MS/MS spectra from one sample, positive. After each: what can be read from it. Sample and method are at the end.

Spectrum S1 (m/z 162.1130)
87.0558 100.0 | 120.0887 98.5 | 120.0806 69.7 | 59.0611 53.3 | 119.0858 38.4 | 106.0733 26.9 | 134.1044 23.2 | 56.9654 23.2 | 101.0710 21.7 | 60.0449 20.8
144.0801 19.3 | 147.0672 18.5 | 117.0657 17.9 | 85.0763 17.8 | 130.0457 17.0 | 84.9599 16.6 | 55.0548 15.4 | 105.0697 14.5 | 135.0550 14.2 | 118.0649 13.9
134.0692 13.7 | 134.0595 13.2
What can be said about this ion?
Tentative composition C7H16NO3+. Much of the strong signal is not assigned to this ion. Retention time: 2.5 min.

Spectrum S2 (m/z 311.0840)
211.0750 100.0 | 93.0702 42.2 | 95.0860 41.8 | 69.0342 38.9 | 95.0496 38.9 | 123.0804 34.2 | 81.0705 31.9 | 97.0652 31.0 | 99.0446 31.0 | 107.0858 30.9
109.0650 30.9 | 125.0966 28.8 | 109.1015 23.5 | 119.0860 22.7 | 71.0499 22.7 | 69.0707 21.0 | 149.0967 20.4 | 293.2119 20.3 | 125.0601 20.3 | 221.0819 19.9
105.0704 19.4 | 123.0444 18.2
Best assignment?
Tentative composition C12H15N4O4S+. A better scan would help confirm this. Retention time: 2.5 min.
Annotated peaks: 149.0967 C10H13O+; 125.0966 C8H13O+; 125.0601 C7H9O2+; 123.0804 C8H11O+; 123.0444 C7H7O2+; 119.0860 C9H11+; 109.1015 C8H13+; 109.0650 C7H9O+; 107.0858 C8H11+; 105.0704 C8H9+; 99.0446 C5H7O2+; 97.0652 C6H9O+; 95.0860 C7H11+; 95.0496 C6H7O+; 93.0702 C7H9+; 81.0705 C6H9+; 71.0499 C4H7O+; 69.0707 C5H9+; 69.0342 C4H5O+

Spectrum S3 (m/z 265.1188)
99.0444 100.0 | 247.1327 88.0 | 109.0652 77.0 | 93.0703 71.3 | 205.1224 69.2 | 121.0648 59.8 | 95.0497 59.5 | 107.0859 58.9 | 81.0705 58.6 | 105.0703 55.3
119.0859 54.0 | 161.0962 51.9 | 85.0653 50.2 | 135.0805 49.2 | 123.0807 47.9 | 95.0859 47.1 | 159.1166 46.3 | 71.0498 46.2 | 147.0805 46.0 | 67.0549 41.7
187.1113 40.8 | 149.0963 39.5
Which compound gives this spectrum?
[M+H]+ of C13H16N2O4, probably Phenylacetylglutamine, NC(=O)CCC(NC(=O)Cc1ccccc1)C(=O)O. Class: Carboxylic acids and derivatives. A better scan would help confirm this. Retention time: 2.5 min.
Annotated peaks: 161.0962 C11H13O+; 159.1166 C12H15+; 149.0963 C10H13O+; 147.0805 C10H11O+; 135.0805 C9H11O+; 123.0807 C8H11O+; 121.0648 C8H9O+; 119.0859 C9H11+; 109.0652 C7H9O+; 107.0859 C8H11+; 105.0703 C8H9+; 99.0444 C5H7O2+; 95.0859 C7H11+; 95.0497 C6H7O+; 93.0703 C7H9+; 85.0653 C5H9O+; 81.0705 C6H9+; 71.0498 C4H7O+; 67.0549 C5H7+
Candidates for C13H16N2O4 [M+H]+, with the chance of each: 0.74 Phenylacetylglutamine, NC(=O)CCC(NC(=O)Cc1ccccc1)C(=O)O; 0.26 none of these

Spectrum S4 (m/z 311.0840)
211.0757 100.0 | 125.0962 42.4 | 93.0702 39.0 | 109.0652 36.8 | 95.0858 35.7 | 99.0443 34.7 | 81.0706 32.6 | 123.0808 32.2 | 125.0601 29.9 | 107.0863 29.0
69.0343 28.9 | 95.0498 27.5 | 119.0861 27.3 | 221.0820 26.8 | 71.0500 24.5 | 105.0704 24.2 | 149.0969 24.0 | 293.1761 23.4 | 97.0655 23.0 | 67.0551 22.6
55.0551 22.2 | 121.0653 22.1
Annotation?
Tentative composition C12H15N4O4S+. A better scan would help confirm this. Retention time: 2.5 min.
Annotated peaks: 149.0969 C10H13O+; 125.0962 C8H13O+; 125.0601 C7H9O2+; 123.0808 C8H11O+; 121.0653 C8H9O+; 119.0861 C9H11+; 109.0652 C7H9O+; 107.0863 C8H11+; 105.0704 C8H9+; 99.0443 C5H7O2+; 97.0655 C6H9O+; 95.0858 C7H11+; 95.0498 C6H7O+; 93.0702 C7H9+; 81.0706 C6H9+; 71.0500 C4H7O+; 69.0343 C4H5O+; 67.0551 C5H7+; 55.0551 C4H7+

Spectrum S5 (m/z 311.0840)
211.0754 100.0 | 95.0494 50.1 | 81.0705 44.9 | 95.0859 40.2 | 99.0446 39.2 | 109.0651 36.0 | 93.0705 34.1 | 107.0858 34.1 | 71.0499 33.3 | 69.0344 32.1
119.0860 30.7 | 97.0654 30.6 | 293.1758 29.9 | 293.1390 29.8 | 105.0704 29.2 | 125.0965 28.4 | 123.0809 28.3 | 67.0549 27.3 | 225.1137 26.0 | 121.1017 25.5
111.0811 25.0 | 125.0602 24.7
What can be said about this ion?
Tentative composition C12H15N4O4S+. A better scan would help confirm this. Retention time: 2.5 min.
Annotated peaks: 125.0965 C8H13O+; 125.0602 C7H9O2+; 123.0809 C8H11O+; 119.0860 C9H11+; 111.0811 C7H11O+; 109.0651 C7H9O+; 107.0858 C8H11+; 105.0704 C8H9+; 99.0446 C5H7O2+; 97.0654 C6H9O+; 95.0859 C7H11+; 95.0494 C6H7O+; 93.0705 C7H9+; 81.0705 C6H9+; 71.0499 C4H7O+; 69.0344 C4H5O+; 67.0549 C5H7+

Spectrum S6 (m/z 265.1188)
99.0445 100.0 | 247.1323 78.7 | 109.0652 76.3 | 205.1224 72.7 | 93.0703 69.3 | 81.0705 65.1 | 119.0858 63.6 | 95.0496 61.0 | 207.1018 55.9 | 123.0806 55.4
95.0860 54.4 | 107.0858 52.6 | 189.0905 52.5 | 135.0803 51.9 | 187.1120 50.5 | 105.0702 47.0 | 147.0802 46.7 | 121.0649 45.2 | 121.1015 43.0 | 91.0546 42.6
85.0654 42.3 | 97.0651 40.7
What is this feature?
[M+H]+ of C13H16N2O4, probably Phenylacetylglutamine, NC(=O)CCC(NC(=O)Cc1ccccc1)C(=O)O. A better scan would help confirm this. Retention time: 2.5 min.
Annotated peaks: 207.1018 C12H15O3+ (CH2N2O lost); 189.0905 C12H13O2+ (CH4N2O2 lost); 147.0802 C10H11O+; 135.0803 C9H11O+; 123.0806 C8H11O+; 121.0649 C8H9O+; 119.0858 C9H11+; 109.0652 C7H9O+; 107.0858 C8H11+; 105.0702 C8H9+; 99.0445 C5H7O2+; 97.0651 C6H9O+; 95.0860 C7H11+; 95.0496 C6H7O+; 93.0703 C7H9+; 91.0546 C7H7+ benzyl/tropylium; 85.0654 C5H9O+; 81.0705 C6H9+
Candidates for C13H16N2O4 [M+H]+, with the chance of each: 0.74 Phenylacetylglutamine, NC(=O)CCC(NC(=O)Cc1ccccc1)C(=O)O; 0.03 NC(=O)CCC(NC(=O)C=CC1C=CC=C1)C(=O)O (in silico); 0.23 none of these

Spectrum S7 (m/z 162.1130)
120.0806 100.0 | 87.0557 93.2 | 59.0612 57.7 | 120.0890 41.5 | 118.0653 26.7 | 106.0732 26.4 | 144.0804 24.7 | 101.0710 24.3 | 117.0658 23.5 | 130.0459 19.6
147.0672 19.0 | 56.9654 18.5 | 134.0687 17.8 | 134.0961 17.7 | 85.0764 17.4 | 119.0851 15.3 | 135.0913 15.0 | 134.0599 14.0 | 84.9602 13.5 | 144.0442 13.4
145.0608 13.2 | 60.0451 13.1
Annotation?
Tentative composition C7H16NO3+. Much of the strong signal is not assigned to this ion. Retention time: 2.5 min.

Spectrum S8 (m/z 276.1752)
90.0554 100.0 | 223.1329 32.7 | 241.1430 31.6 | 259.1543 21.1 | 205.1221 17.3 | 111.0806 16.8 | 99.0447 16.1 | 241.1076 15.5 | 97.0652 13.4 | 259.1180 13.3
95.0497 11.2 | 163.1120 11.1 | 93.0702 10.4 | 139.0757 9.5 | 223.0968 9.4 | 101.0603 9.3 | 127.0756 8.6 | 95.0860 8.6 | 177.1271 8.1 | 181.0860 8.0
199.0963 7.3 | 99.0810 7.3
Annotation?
Fragments with one fitting formula: 99.0810 C6H11O+, 99.0447 C5H7O2+, 95.0860 C7H11+, 93.0702 C7H9+, 90.0554 C3H8NO2+. Retention time: 2.5 min.

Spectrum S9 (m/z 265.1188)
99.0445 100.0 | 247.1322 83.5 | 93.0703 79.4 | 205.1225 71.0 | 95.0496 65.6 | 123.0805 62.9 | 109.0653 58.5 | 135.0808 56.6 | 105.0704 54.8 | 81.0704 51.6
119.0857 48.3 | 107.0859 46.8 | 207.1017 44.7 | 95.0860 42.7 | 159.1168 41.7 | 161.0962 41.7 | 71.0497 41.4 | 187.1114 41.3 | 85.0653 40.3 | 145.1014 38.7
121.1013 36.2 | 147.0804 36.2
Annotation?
[M+H]+ of C13H16N2O4, probably Phenylacetylglutamine, NC(=O)CCC(NC(=O)Cc1ccccc1)C(=O)O. A better scan would help confirm this. Retention time: 2.5 min.
Annotated peaks: 207.1017 C12H15O3+ (CH2N2O lost); 161.0962 C11H13O+; 159.1168 C12H15+; 147.0804 C10H11O+; 145.1014 C11H13+; 135.0808 C9H11O+; 123.0805 C8H11O+; 119.0857 C9H11+; 109.0653 C7H9O+; 107.0859 C8H11+; 105.0704 C8H9+; 99.0445 C5H7O2+; 95.0860 C7H11+; 95.0496 C6H7O+; 93.0703 C7H9+; 85.0653 C5H9O+; 81.0704 C6H9+; 71.0497 C4H7O+
Candidates for C13H16N2O4 [M+H]+, with the chance of each: 0.74 Phenylacetylglutamine, NC(=O)CCC(NC(=O)Cc1ccccc1)C(=O)O; 0.03 2-amino-5-oxo-5-[(2-phenylacetyl)amino]pentanoic acid, NC(CCC(=O)NC(=O)Cc1ccccc1)C(=O)O; 0.23 none of these

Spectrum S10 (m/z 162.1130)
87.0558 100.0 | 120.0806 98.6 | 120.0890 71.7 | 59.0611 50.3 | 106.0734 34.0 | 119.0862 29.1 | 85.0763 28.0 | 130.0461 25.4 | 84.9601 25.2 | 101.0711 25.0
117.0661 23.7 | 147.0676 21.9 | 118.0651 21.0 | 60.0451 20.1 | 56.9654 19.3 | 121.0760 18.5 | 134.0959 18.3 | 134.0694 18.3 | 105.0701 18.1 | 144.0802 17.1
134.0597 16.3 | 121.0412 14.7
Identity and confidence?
Tentative composition C7H16NO3+. Much of the strong signal is not assigned to this ion. Retention time: 2.5 min.

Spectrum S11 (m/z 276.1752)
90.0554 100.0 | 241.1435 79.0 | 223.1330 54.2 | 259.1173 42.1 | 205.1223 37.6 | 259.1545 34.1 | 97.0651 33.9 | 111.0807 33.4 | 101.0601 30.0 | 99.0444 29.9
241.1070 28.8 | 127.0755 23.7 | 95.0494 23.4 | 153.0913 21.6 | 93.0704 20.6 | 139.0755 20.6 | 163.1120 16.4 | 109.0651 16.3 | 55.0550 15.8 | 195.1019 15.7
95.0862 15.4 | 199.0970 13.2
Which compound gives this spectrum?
Fragments with one fitting formula: 95.0862 C7H11+, 93.0704 C7H9+, 90.0554 C3H8NO2+, 55.0550 C4H7+. Retention time: 2.5 min.

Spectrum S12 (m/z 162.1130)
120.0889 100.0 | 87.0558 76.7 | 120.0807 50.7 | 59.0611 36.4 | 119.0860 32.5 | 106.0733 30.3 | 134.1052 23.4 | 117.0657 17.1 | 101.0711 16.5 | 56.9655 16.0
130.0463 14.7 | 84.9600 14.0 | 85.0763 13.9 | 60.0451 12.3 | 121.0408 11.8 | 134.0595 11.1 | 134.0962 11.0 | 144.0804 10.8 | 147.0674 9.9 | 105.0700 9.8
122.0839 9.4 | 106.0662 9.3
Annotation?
Tentative composition C7H16NO3+. Much of the strong signal is not assigned to this ion. Retention time: 2.5 min.

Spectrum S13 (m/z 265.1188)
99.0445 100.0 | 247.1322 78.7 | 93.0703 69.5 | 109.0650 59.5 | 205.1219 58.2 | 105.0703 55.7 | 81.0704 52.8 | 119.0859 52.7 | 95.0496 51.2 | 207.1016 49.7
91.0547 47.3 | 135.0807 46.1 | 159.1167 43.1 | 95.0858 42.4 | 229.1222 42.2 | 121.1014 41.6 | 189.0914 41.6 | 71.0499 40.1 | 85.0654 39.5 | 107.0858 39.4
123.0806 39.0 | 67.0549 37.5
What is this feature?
[M+H]+ of C13H16N2O4, probably Phenylacetylglutamine, NC(=O)CCC(NC(=O)Cc1ccccc1)C(=O)O. A better scan would help confirm this. Retention time: 2.5 min.
Annotated peaks: 207.1016 C12H15O3+ (CH2N2O lost); 189.0914 C12H13O2+ (CH4N2O2 lost); 159.1167 C12H15+; 135.0807 C9H11O+; 123.0806 C8H11O+; 119.0859 C9H11+; 109.0650 C7H9O+; 107.0858 C8H11+; 105.0703 C8H9+; 99.0445 C5H7O2+; 95.0858 C7H11+; 95.0496 C6H7O+; 93.0703 C7H9+; 91.0547 C7H7+ benzyl/tropylium; 85.0654 C5H9O+; 81.0704 C6H9+; 71.0499 C4H7O+; 67.0549 C5H7+
Candidates for C13H16N2O4 [M+H]+, with the chance of each: 0.74 Phenylacetylglutamine, NC(=O)CCC(NC(=O)Cc1ccccc1)C(=O)O; 0.03 NC(=O)CCC(NC(=O)C=CC1C=CC=C1)C(=O)O (in silico); 0.23 none of these

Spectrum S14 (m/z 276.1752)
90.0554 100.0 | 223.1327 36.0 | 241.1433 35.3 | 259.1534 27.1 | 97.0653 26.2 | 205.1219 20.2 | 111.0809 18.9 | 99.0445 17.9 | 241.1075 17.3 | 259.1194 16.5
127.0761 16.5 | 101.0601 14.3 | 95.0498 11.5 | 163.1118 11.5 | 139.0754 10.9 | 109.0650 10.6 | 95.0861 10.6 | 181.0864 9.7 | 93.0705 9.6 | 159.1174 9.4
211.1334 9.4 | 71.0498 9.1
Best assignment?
Fragments with one fitting formula: 127.0761 C7H11O2+, 95.0861 C7H11+, 93.0705 C7H9+, 90.0554 C3H8NO2+, 71.0498 C4H7O+. Retention time: 2.5 min.

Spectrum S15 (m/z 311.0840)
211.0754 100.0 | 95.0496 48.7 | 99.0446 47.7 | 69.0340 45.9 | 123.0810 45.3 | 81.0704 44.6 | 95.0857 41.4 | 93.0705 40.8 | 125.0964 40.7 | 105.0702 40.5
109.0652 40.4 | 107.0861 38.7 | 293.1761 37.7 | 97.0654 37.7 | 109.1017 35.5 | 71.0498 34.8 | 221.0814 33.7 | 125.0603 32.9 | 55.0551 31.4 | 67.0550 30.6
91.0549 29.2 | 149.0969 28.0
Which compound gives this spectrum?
Tentative composition C12H15N4O4S+. A better scan would help confirm this. Retention time: 2.5 min.
Annotated peaks: 149.0969 C10H13O+; 125.0964 C8H13O+; 125.0603 C7H9O2+; 123.0810 C8H11O+; 109.1017 C8H13+; 109.0652 C7H9O+; 107.0861 C8H11+; 105.0702 C8H9+; 99.0446 C5H7O2+; 97.0654 C6H9O+; 95.0857 C7H11+; 95.0496 C6H7O+; 93.0705 C7H9+; 91.0549 C7H7+; 81.0704 C6H9+; 71.0498 C4H7O+; 69.0340 C4H5O+; 67.0550 C5H7+; 55.0551 C4H7+

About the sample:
Source given for the study: chemicals
Mass spectrometer: Q Exactive Plus
Dose: 0.1 uM
Setting: Bench surface
Time: 45 min
Material: carnitine
Project: Swabbing Project Massive Documents data
Tags: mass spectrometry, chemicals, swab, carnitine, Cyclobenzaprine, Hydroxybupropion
